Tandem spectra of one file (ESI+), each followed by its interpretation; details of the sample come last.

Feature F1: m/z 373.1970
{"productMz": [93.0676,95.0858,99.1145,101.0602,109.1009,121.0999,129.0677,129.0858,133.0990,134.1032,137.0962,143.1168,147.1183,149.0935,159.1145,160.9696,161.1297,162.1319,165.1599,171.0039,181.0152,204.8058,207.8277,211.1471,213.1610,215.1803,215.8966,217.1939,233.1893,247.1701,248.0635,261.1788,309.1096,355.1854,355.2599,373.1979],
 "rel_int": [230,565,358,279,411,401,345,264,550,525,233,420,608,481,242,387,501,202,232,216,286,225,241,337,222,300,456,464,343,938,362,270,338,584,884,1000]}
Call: Losses from the precursor: H2O to 355.1854. Low-mass fragments fit 109.1009 C8H13+, 101.0602 C5H9O2+, 95.0858 C7H11+. No confident formula. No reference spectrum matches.

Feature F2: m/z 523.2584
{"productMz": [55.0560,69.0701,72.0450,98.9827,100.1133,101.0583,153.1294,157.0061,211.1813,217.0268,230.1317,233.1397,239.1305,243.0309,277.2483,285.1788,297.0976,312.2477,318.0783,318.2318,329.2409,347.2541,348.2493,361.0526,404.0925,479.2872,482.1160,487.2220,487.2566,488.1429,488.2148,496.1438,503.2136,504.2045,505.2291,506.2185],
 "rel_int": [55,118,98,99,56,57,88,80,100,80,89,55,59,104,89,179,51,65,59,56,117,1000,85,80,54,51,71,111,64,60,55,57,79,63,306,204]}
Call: Low-mass fragments fit 72.0450 C3H6NO+, 69.0701 C5H9+. No confident formula. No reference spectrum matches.

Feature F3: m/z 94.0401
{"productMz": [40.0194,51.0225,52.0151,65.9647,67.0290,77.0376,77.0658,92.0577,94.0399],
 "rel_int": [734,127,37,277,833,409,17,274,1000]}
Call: Best ion formula, uncertain: C4H4N3+. The call may need more than this one scan.

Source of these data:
Organism: Homo sapiens
Mass spectrometer: 6545 Q-TOF LC/MS
Study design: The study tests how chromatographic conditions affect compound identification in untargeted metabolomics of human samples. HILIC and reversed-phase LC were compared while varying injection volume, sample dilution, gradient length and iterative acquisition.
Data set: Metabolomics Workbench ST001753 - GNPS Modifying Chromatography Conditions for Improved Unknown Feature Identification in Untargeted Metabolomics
